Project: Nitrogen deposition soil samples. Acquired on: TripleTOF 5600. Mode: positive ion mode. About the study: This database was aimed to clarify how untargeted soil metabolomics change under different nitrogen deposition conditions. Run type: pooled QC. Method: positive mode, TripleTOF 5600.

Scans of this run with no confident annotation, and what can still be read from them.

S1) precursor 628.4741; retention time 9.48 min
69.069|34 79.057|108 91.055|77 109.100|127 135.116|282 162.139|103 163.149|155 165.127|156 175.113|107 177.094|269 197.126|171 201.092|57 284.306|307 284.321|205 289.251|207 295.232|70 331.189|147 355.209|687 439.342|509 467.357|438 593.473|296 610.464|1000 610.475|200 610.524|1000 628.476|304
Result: Losses from the precursor: H2O to 610.464. By mass alone: 163.149 C12H19+, 91.055 C7H7+. Formula candidates: C34H66N3O5S+ (72% of fragment height).

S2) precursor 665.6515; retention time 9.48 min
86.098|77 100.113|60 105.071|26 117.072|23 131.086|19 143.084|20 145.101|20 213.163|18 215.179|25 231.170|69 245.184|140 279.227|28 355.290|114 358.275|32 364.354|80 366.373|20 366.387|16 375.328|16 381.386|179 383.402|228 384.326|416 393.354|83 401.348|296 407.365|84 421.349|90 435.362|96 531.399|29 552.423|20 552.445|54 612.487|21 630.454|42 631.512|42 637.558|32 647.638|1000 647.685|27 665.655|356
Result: Tentative composition C42H85N2O3+. This scan alone may not settle the call.

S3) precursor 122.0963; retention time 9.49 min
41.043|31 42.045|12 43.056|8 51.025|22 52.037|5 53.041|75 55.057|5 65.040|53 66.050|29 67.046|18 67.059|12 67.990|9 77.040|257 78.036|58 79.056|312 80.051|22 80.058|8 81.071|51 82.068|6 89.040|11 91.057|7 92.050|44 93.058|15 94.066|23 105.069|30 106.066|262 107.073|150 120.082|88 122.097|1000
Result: Composition C8H12N+; not identified further.

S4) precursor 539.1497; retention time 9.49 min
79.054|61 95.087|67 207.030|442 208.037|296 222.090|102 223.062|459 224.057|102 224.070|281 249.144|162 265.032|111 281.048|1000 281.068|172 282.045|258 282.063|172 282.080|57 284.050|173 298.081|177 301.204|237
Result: By mass alone: 79.054 C6H7+. Formula candidates: C23H27N2O13+ (97% of fragment height).

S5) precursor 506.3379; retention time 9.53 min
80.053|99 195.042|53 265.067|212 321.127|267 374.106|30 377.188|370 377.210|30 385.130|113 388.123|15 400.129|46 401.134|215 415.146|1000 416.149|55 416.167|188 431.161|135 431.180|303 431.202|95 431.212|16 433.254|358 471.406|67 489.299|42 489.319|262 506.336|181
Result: Tentative composition C29H49NO4P+. This scan alone may not settle the call. Much of the strong signal is not assigned to this ion.

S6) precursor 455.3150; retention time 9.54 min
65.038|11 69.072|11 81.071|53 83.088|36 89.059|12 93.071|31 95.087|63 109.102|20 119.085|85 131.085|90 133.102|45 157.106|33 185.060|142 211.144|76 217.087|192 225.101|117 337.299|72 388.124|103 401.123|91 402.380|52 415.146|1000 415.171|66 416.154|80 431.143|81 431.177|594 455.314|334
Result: Tentative composition C29H43O4+. This spectrum alone may not be enough to confirm it.

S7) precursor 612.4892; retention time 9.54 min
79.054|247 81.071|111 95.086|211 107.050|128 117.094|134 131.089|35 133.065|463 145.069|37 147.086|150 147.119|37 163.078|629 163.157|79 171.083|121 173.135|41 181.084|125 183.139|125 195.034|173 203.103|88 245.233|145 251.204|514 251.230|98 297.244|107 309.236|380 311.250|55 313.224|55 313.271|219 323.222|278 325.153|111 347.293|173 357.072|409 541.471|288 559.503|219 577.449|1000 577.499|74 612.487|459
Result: By mass alone: 95.086 C7H11+, 81.071 C6H9+.

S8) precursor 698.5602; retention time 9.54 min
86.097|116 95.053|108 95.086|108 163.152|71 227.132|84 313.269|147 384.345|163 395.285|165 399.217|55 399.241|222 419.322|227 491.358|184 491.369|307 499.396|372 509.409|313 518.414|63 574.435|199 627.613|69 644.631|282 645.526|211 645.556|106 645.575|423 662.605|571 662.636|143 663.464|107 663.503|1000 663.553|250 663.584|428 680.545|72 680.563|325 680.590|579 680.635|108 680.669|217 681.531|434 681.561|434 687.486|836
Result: Losses from the precursor: NH3 to 681.531. By mass alone: 95.086 C7H11+, 86.097 C5H12N+.

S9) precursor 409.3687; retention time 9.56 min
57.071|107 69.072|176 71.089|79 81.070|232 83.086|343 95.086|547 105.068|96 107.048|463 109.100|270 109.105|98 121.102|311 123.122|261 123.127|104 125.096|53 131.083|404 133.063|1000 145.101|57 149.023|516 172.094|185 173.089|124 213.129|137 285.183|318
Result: Tentative composition C26H49O3+.

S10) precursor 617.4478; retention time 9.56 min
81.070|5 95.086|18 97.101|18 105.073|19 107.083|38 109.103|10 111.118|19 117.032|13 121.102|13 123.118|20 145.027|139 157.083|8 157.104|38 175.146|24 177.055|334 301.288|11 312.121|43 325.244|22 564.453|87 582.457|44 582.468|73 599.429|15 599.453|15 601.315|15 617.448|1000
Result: By mass alone: 123.118 C9H15+, 111.118 C8H15+, 97.101 C7H13+, 95.086 C7H11+.

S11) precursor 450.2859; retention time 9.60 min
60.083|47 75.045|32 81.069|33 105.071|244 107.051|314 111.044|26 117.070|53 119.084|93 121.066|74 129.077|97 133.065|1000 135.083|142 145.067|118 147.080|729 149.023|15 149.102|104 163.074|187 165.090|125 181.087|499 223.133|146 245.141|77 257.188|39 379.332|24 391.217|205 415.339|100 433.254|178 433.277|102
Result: By mass alone: 121.066 C8H9O+, 117.070 C9H9+.

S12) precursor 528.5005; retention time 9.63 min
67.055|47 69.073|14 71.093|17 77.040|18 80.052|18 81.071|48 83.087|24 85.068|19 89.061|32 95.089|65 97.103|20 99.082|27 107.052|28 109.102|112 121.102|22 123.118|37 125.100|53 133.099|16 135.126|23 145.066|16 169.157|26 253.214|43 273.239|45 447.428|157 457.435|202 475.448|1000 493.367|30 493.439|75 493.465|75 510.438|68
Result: Tentative composition C32H66NO4+.
Peak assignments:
  67.055 C5H7+
  81.071 C6H9+
  109.102 C8H13+
  475.448 C32H59O2+ (loss of 2 H2O + NH3)
  493.465 C32H61O3+ (loss of H2O + NH3)

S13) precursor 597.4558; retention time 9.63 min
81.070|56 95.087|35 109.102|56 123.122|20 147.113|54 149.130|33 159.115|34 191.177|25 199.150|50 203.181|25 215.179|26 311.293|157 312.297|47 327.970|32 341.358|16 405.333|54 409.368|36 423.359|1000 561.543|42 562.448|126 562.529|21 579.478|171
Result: By mass alone: 109.102 C8H13+, 81.070 C6H9+.

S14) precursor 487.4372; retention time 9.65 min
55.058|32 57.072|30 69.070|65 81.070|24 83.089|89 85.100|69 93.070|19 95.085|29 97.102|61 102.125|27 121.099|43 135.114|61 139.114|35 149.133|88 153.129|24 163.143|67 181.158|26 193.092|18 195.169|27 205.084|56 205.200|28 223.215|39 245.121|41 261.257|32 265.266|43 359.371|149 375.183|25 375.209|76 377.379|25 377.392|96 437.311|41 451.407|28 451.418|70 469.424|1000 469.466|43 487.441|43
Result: Tentative composition C29H59O5+. Another ion of the same compound would help confirm this.
Peak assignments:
  69.070 C5H9+
  85.100 C6H13+
  97.102 C7H13+
  149.133 C11H17+
  451.418 C29H55O3+ (loss of 2 H2O)
  469.424 C29H57O4+ (loss of H2O)
  487.441 precursor

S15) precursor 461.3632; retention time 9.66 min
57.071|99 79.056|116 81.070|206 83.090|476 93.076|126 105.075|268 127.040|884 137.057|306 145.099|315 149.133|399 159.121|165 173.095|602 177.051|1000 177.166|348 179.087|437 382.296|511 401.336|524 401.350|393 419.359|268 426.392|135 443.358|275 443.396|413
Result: Tentative composition C29H49O4+.
